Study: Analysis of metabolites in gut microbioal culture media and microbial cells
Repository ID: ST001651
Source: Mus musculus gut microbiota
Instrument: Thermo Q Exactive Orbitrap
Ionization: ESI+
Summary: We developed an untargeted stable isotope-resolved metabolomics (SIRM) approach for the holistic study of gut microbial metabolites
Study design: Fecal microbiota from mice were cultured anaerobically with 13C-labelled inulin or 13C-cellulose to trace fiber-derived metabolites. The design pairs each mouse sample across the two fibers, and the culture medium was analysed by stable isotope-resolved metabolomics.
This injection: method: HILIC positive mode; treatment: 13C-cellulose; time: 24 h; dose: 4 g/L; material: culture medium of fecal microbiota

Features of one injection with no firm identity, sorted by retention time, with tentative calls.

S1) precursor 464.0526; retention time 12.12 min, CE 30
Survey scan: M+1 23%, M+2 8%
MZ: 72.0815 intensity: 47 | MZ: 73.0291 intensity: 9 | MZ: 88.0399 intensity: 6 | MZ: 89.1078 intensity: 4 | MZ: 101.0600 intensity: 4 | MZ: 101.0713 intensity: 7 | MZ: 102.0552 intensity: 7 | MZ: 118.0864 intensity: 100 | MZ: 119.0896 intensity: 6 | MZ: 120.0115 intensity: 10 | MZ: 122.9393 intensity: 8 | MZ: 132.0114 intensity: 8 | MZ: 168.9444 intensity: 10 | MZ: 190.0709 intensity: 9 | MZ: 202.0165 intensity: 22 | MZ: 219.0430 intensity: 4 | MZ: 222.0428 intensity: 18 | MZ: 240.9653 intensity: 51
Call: Tentative formulas, best first: C14H18N5O9S2+ (score 0.13, explains 96%). Fragments with one fitting formula: 118.0864 C5H12NO2+, 102.0552 C4H8NO2+, 101.0713 C4H9N2O+, 88.0399 C3H6NO2+, 73.0291 C3H5O2+, 72.0815 C4H10N+.

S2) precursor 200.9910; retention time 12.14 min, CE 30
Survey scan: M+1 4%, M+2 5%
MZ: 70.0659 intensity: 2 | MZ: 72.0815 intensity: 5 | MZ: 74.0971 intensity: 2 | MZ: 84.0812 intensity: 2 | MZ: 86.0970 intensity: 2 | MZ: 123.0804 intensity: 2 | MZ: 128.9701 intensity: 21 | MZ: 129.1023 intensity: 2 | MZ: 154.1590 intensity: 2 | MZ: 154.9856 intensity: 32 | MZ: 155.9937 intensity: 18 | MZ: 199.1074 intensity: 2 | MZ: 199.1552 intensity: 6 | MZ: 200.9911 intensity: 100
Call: Neutral losses: CH2O2 to 154.9856.

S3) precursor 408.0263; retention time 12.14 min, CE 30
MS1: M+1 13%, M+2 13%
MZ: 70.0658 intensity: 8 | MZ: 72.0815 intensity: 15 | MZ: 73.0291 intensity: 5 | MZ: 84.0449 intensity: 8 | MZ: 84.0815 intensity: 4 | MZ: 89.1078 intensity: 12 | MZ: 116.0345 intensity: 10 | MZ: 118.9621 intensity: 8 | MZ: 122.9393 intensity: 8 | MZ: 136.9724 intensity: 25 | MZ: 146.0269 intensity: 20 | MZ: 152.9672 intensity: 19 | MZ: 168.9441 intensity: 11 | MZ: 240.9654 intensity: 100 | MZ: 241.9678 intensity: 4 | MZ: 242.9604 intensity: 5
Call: Tentative formulas, best first: C10H18NO12S2+ (score 0.36, explains 87%). Fragments with one fitting formula: 116.0345 C4H6NO3+, 89.1078 C4H13N2+, 84.0449 C4H6NO+, 72.0815 C4H10N+, 70.0658 C4H8N+.

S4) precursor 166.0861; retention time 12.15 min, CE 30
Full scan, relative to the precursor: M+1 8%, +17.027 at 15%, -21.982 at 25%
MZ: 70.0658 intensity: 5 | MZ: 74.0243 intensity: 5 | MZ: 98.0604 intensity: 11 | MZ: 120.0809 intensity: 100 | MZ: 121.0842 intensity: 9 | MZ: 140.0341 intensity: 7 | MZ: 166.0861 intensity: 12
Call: [M+H]+ of C9H11NO2, probably Phenylalanine, NC(Cc1ccccc1)C(=O)O. Class: Carboxylic acids and derivatives. Estimated probability 0.88.
Chance of each structure for C9H11NO2 [M+H]+: 0.88 Phenylalanine, NC(Cc1ccccc1)C(=O)O; 0.12 something else
Annotated peaks: m/z 166.0861 C9H12NO2+ precursor; m/z 120.0809 C8H10N+ phenylalanine immonium; m/z 98.0604 C5H8NO+ loss of C4H4O; m/z 74.0243 C2H4NO2+ loss of C7H8; m/z 70.0658 C4H8N+ loss of C5H4O2

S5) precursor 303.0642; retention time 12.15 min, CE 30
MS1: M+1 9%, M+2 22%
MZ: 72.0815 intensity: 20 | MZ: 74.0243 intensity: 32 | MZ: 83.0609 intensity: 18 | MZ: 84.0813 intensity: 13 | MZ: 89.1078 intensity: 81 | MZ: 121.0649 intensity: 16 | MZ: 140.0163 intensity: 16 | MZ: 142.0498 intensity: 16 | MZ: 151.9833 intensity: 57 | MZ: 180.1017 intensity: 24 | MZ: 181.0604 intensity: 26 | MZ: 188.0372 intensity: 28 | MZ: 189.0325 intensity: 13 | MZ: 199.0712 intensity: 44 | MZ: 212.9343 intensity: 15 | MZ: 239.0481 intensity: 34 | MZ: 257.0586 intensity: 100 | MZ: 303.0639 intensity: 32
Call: C11H15N2O6S+; most likely C11H14N2O6S as [M+H]+. No structure assigned. A better scan would help confirm this. Estimated probability 0.78.
Annotated peaks: m/z 303.0639 C11H15N2O6S+ precursor; m/z 257.0586 C10H13N2O4S+ loss of CH2O2; m/z 239.0481 C10H11N2O3S+ loss of CH2O2 + H2O; m/z 199.0712 C8H11N2O4+; m/z 189.0325 C6H9N2O3S+; m/z 188.0372 C7H10NO3S+; m/z 181.0604 C8H9N2O3+; m/z 180.1017 C10H14NO2+; m/z 142.0498 C6H8NO3+; m/z 140.0163 C6H6NOS+; m/z 121.0649 C8H9O+; m/z 84.0813 C5H10N+; m/z 83.0609 C4H7N2+; m/z 74.0243 C2H4NO2+; m/z 72.0815 C4H10N+

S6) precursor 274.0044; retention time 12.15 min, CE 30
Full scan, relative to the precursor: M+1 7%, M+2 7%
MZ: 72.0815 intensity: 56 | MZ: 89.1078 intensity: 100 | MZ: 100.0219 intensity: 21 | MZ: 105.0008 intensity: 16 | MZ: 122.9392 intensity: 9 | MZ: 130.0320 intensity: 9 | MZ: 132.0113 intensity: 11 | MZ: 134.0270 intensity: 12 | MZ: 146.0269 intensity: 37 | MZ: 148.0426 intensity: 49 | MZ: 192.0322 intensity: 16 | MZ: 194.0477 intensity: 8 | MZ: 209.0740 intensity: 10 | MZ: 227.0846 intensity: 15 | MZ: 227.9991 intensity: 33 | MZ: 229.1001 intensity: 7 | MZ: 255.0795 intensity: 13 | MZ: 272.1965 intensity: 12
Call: Neutral losses: CH2O2 to 227.9991. Fragments with one fitting formula: 72.0815 C4H10N+.

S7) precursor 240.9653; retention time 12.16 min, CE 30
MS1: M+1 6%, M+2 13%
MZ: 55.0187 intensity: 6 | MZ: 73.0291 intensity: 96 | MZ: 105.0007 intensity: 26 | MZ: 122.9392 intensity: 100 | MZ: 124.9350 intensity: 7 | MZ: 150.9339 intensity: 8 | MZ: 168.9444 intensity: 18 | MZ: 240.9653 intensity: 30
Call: Tentative formulas, best first: C5H7O7P2+ (score 0.32, explains 59%). Fragments with one fitting formula: 73.0291 C3H5O2+, 55.0187 C3H3O+.

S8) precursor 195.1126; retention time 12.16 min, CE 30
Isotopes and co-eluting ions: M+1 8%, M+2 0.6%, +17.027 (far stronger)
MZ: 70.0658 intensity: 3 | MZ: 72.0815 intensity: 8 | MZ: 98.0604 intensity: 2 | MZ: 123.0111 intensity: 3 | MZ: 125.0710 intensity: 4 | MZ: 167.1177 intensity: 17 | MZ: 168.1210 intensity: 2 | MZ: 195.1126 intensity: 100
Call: C10H15N2O2+; most likely C10H14N2O2 as [M+H]+. No structure assigned. Estimated probability 0.77.
Chance of each structure for C10H14N2O2 [M+H]+: 0.45 O=C1C2CCCN2C(=O)C2CCCN12; 0.07 C=CCC1NC(=O)C2CCCN2C1=O; 0.04 CC(C)=C1NC(=O)C2CCCN2C1=O (in silico); 0.03 3,6-bis(prop-2-enyl)piperazine-2,5-dione, C=CCC1NC(=O)C(CC=C)NC1=O; 0.41 something else
Annotated peaks: m/z 195.1126 C10H15N2O2+ precursor; m/z 167.1177 C9H15N2O+ loss of CO; m/z 125.0710 C6H9N2O+ loss of C4H6O; m/z 98.0604 C5H8NO+ loss of C5H7NO; m/z 72.0815 C4H10N+; m/z 70.0658 C4H8N+

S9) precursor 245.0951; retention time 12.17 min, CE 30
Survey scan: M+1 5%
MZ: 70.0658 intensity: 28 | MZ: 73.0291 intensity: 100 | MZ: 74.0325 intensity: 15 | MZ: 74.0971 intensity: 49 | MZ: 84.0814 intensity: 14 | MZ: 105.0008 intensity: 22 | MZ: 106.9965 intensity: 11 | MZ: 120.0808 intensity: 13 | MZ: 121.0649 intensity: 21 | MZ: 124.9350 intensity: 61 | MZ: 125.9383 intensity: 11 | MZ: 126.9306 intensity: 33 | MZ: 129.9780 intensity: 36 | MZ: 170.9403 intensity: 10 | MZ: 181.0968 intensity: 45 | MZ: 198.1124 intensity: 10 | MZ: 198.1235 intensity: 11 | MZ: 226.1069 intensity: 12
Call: Fragments with one fitting formula: 120.0808 C8H10N+, 84.0814 C5H10N+, 74.0971 C4H12N+, 73.0291 C3H5O2+, 70.0658 C4H8N+. Commonly read as 70.0658 (proline immonium), though other structures fit.

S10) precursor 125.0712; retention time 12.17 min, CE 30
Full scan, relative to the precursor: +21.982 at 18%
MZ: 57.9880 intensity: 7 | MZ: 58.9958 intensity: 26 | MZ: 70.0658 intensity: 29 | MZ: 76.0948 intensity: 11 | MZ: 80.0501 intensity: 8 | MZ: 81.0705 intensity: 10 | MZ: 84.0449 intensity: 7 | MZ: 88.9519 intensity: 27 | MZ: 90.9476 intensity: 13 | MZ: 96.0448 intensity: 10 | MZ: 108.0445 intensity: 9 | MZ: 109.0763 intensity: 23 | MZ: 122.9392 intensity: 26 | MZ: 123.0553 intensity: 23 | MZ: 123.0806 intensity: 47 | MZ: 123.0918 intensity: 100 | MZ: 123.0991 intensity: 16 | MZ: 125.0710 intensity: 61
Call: Ion formula probably C6H9N2O+. May be an in-source fragment.

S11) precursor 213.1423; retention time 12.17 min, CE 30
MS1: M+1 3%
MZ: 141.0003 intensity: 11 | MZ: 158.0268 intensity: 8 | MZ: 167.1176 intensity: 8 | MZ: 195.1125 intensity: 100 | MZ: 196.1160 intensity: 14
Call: The ion is C10H18N3O2+. What was isolated is the M+1 isotope of that ion. Estimated probability 0.91.

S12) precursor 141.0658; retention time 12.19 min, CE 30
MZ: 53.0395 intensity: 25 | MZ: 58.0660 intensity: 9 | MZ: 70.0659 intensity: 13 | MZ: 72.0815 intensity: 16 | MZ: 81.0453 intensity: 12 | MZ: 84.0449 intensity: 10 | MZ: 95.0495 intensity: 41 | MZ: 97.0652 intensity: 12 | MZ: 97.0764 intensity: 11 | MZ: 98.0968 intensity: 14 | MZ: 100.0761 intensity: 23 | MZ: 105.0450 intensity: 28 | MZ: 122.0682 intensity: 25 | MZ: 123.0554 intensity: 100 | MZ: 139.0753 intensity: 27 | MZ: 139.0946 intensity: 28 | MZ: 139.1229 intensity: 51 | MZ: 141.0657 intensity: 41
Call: C6H9N2O2+; most likely C6H8N2O2 as [M+H]+. No structure assigned. The spectrum may be mixed.

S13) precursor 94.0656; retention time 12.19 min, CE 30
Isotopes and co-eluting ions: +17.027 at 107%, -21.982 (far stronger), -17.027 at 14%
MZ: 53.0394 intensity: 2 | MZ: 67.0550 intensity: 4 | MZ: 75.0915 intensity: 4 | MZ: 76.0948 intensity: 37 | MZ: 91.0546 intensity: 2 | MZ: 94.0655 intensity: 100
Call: Neutral losses: HCN to 67.0550. Fragments with one fitting formula: 67.0550 C5H7+.

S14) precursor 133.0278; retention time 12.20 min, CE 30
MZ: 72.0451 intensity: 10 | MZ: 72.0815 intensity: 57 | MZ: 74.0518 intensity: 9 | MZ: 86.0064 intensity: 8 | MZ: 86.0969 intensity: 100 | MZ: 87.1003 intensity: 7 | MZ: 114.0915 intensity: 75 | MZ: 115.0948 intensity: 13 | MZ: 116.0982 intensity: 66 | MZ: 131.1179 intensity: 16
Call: Fragments with one fitting formula: 72.0451 C3H6NO+. The spectrum may be mixed.

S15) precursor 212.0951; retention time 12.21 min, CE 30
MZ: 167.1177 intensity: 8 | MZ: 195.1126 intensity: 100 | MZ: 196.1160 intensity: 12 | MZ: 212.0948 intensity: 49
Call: Ion formula probably C7H18NO4S+. Some main peaks are unassigned, so the spectrum may be mixed. The spectrum may be mixed.

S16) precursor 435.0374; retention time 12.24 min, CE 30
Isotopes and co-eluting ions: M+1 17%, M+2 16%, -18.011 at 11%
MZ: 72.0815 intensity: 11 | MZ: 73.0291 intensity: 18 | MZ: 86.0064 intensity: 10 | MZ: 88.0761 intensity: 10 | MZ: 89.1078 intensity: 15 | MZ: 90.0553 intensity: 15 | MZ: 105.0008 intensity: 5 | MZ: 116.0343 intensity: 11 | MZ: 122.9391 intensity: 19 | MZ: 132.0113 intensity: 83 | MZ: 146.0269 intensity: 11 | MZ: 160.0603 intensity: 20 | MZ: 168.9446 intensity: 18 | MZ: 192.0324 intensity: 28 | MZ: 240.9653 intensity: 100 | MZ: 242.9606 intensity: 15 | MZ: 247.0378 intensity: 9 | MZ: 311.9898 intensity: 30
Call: Fragments with one fitting formula: 116.0343 C4H6NO3+, 90.0553 C3H8NO2+, 89.1078 C4H13N2+, 88.0761 C4H10NO+, 73.0291 C3H5O2+, 72.0815 C4H10N+.

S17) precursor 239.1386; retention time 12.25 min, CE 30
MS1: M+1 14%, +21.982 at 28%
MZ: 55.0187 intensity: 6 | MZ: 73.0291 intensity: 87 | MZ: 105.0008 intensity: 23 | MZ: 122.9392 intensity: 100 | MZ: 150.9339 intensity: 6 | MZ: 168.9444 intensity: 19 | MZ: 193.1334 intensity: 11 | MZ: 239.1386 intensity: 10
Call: Ion formula probably C12H19N2O3+. A better scan would help confirm this. Some main peaks are unassigned, so the spectrum may be mixed.

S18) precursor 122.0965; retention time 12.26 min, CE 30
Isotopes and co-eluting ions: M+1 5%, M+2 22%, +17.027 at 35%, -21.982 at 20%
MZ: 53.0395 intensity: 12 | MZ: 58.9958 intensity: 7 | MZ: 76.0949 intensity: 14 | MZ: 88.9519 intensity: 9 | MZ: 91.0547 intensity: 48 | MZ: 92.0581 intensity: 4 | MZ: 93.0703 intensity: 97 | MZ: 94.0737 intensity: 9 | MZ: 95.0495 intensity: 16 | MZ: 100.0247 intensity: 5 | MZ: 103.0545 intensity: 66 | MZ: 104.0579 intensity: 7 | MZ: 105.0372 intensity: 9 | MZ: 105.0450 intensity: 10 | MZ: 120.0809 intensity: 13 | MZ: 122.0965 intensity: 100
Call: Ion formula probably C8H12N+. Estimated probability 0.87.
Annotated peaks: m/z 122.0965 C8H12N+ precursor; m/z 93.0703 C7H9+ loss of CH3N; m/z 91.0547 C7H7+ loss of CH5N; m/z 53.0395 C4H5+ loss of C4H7N

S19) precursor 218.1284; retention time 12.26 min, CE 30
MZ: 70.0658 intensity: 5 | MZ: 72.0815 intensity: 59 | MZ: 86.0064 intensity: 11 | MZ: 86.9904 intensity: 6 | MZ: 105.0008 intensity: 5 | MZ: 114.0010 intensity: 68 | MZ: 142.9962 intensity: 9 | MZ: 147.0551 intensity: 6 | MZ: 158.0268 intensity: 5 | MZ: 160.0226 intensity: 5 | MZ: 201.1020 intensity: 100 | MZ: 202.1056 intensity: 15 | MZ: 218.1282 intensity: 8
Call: Ion formula probably C12H16N3O+. This spectrum alone may not be enough to confirm it. Estimated probability 0.80. The spectrum may be mixed.
Chance of each structure for C12H15N3O [M+H]+: 0.08 3-(4-aminobutyl)quinazolin-4-one, NCCCCn1cnc2ccccc2c1=O; 0.03 N-(4-aminobutyl)-4-cyanobenzamide, N#Cc1ccc(C(=O)NCCCCN)cc1 (in silico); 0.89 something else
Annotated peaks: m/z 218.1282 C12H16N3O+ precursor; m/z 201.1020 C12H13N2O+ loss of NH3; m/z 147.0551 C8H7N2O+ loss of C4H9N; m/z 72.0815 C4H10N+; m/z 70.0658 C4H8N+

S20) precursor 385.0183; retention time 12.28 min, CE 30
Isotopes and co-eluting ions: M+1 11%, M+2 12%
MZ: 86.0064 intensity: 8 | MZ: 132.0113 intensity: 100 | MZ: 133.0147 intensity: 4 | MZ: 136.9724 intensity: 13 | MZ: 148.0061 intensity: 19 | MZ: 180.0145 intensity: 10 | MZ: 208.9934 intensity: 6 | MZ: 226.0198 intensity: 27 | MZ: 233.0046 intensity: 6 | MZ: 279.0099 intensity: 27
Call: Ion formula probably C11H17N2O7S3+. Estimated probability 0.53.
Annotated peaks: m/z 279.0099 C8H11N2O5S2+; m/z 233.0046 C7H9N2O3S2+; m/z 226.0198 C6H12NO4S2+; m/z 208.9934 C6H9O4S2+; m/z 148.0061 C4H6NO3S+; m/z 132.0113 C4H6NO2S+; m/z 86.0064 C3H4NS+

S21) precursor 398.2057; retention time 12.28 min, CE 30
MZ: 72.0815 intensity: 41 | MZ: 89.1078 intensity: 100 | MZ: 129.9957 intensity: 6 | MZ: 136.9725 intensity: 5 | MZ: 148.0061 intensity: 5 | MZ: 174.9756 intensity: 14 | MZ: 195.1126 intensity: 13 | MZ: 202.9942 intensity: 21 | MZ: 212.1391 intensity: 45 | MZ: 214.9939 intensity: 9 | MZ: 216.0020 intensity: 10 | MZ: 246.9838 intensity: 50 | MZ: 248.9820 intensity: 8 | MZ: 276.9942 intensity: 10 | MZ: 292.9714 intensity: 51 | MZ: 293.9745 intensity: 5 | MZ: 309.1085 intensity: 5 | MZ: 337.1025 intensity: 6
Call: Fragments with one fitting formula: 89.1078 C4H13N2+, 72.0815 C4H10N+. The spectrum may be mixed.

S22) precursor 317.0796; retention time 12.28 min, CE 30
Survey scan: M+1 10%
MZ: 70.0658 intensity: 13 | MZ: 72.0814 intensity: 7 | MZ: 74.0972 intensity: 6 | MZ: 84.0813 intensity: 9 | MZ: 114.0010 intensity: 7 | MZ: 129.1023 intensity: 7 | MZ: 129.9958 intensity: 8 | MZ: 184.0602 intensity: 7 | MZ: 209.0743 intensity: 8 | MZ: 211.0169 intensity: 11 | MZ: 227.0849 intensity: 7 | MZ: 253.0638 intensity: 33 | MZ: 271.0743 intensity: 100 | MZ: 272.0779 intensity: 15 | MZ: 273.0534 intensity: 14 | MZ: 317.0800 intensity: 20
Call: C12H17N2O6S+; most likely C12H16N2O6S as [M+H]+. No structure assigned. Estimated probability 0.81.
Annotated peaks: m/z 317.0800 C12H17N2O6S+ precursor; m/z 273.0534 C10H13N2O5S+ loss of C2H4O; m/z 271.0743 C11H15N2O4S+ loss of CH2O2; m/z 253.0638 C11H13N2O3S+ loss of CH2O2 + H2O; m/z 227.0849 C10H15N2O2S+ loss of C2H2O4; m/z 211.0169 C8H7N2O3S+; m/z 209.0743 C10H13N2OS+; m/z 184.0602 C8H10NO4+; m/z 129.9958 C4H4NO2S+; m/z 129.1023 C6H13N2O+; m/z 114.0010 C4H4NOS+; m/z 84.0813 C5H10N+; m/z 74.0972 C4H12N+; m/z 72.0814 C4H10N+; m/z 70.0658 C4H8N+

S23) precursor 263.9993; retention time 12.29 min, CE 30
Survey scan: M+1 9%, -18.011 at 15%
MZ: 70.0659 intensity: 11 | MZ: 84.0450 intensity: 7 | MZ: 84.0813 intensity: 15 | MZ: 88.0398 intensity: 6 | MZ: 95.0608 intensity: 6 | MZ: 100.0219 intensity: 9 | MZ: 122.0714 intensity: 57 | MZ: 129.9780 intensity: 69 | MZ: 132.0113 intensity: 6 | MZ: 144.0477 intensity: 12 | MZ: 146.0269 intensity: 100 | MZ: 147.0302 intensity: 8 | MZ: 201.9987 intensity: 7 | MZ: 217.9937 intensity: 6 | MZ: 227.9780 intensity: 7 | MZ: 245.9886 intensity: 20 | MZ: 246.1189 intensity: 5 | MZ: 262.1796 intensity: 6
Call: Neutral losses: H2O to 245.9886.

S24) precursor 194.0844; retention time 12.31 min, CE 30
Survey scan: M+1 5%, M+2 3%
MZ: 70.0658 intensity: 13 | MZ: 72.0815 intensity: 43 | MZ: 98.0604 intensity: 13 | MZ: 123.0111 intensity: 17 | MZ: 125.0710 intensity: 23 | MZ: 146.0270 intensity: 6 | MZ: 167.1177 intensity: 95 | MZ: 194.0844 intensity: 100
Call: Ion formula probably C7H16NO3S+.

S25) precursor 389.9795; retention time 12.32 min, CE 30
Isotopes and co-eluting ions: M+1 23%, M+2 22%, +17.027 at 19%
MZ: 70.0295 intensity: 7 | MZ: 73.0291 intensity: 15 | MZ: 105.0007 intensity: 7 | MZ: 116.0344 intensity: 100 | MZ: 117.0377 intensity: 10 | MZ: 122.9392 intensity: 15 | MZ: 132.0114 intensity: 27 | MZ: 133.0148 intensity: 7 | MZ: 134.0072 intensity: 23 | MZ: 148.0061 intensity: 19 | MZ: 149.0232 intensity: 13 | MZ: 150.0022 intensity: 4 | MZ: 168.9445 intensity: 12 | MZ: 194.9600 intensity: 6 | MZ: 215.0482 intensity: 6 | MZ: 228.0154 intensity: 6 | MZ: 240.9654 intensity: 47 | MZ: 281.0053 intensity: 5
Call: Fragments with one fitting formula: 116.0344 C4H6NO3+, 73.0291 C3H5O2+, 70.0295 C3H4NO+.
